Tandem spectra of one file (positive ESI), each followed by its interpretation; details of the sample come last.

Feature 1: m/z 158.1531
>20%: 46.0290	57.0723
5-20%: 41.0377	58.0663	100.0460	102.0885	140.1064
Ion formula probably C9H20NO+. This spectrum alone may not be enough to confirm it. (p = 0.80). Retention time: 134.2 min.

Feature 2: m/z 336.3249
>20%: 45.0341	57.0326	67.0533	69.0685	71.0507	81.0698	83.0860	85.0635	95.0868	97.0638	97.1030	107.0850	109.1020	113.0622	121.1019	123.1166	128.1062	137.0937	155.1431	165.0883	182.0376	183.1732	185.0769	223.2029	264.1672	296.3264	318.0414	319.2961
Tentatively the lipid FA 22:2 amide (C22H41NO, [M+H]+). A better scan would help confirm this. (p = 0.54). Retention time: 133.7 min.

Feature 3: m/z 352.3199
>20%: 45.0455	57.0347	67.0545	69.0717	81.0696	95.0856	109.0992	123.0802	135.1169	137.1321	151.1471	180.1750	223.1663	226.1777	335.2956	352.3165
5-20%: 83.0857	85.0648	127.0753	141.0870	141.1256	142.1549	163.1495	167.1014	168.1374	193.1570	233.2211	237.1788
Losses from the precursor: NH3 to 335.2956. Likely formula C22H41NO2 ([M+H]+, ion C22H42NO2+). (p = 0.84). Retention time: 133.7 min.

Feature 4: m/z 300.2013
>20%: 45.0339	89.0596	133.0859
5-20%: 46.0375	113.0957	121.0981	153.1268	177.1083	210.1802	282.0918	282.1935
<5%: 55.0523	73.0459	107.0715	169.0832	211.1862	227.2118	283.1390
Likely Hexaethylene glycol, OCCOCCOCCOCCOCCOCCO (C12H26O7, [M+NH4]+). (p = 0.88). Retention time: 133.7 min.
Ranked candidates for C12H26O7 [M+NH4]+: Hexaethylene glycol, OCCOCCOCCOCCOCCOCCO (0.88); not listed (0.12)

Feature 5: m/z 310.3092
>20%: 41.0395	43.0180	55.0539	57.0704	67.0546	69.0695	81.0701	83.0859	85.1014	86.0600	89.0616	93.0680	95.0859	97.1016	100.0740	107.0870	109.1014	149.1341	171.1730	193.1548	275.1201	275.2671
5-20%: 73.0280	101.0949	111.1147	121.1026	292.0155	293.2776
Ion formula probably C20H40NO+. (p = 0.81). Retention time: 133.8 min.

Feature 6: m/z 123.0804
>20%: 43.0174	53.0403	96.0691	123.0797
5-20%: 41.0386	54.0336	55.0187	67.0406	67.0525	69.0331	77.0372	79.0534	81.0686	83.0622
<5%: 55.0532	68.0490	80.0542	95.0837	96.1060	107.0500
Losses from the precursor: C5H8 to 55.0187. Likely formula C8H10O ([M+H]+, ion C8H11O+). (p = 0.86). Retention time: 133.6 min.

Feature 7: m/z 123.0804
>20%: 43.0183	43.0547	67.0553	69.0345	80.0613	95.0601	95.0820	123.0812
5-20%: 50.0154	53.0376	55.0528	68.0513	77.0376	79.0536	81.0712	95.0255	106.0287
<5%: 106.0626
Losses from the precursor: C2H6O to 77.0376. Ion formula probably C8H11O+. (p = 0.88). Retention time: 134.2 min.
Ranked candidates for C8H10O [M+H]+: 1-methylbicyclo[3.2.0]hept-3-en-6-one, CC12CC=CC1C(=O)C2 (0.14); 3,4-dimethylcyclopenta-1,3-diene-1-carbaldehyde, CC1=C(C)CC(C=O)=C1 (0.12); 7-methylbicyclo[3.2.0]hept-4-en-6-one, CC1C(=O)C2=CCCC21 (0.05); 4-methyl-3,4-dihydro-2H-cyclopenta[b]furan, CC1C=CC2=C1CCO2 (0.03); not listed (0.66)

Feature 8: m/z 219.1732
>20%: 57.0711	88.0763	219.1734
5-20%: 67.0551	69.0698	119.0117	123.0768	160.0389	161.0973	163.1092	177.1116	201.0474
Ion formula probably C15H23O+. (p = 0.79). Retention time: 134.2 min.

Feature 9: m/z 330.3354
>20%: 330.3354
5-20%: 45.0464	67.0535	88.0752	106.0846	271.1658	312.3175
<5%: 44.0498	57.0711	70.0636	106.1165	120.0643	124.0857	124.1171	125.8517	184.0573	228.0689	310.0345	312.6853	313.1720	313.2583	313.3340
Small ions: 120.0643 C4H10NO3+, 88.0752 C4H10NO+, 57.0711 C4H9+, 44.0498 C2H6N+. Retention time: 133.6 min.

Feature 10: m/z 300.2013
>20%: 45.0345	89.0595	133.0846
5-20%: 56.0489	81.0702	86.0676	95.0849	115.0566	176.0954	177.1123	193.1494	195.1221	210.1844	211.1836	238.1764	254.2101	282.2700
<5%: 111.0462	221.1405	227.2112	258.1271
Likely Hexaethylene glycol, OCCOCCOCCOCCOCCOCCO (C12H26O7, [M+NH4]+). (p = 0.86). Retention time: 134.3 min.
Ranked candidates for C12H26O7 [M+NH4]+: Hexaethylene glycol, OCCOCCOCCOCCOCCOCCO (0.86); not listed (0.14)

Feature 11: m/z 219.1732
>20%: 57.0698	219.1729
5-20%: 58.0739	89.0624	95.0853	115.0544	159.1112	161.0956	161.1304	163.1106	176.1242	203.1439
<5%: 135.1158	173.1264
Ion formula probably C15H23O+. (p = 0.87). Retention time: 133.6 min.

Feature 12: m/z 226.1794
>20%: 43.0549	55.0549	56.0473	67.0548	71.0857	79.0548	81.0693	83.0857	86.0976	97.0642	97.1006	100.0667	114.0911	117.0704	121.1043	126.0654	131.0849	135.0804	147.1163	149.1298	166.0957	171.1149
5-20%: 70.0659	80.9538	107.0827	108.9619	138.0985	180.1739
Losses from the precursor: CH2O2 to 180.1739. Likely formula C13H23NO2 ([M+H]+, ion C13H24NO2+). (p = 0.84). Retention time: 134.5 min.

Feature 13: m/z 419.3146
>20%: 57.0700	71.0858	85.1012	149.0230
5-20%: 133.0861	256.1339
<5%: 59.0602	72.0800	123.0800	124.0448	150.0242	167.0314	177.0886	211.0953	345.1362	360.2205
Small ions: 85.1012 C6H13+, 71.0858 C5H11+, 57.0700 C4H9+. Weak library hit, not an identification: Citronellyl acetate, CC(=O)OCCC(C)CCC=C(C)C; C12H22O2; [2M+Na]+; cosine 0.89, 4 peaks. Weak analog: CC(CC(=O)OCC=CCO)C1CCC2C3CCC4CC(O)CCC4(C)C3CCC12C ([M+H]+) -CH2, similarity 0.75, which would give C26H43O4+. Retention time: 133.4 min.

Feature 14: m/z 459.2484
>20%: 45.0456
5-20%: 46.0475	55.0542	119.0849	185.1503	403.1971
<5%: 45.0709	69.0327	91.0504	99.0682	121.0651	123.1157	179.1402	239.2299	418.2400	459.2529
Small ions: 55.0542 C4H7+. Tentative formulas, best first: C25H35N2O6+ 0.29. Retention time: 133.5 min.

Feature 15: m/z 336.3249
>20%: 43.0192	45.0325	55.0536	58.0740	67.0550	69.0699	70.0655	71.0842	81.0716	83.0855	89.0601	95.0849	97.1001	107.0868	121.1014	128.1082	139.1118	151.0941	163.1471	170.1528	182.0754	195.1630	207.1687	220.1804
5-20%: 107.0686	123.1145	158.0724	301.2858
Ion formula probably C22H42NO+. (p = 0.83). Retention time: 134.3 min.

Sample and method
Species: Homo sapiens
MS platform: 6545 Q-TOF LC/MS
Study: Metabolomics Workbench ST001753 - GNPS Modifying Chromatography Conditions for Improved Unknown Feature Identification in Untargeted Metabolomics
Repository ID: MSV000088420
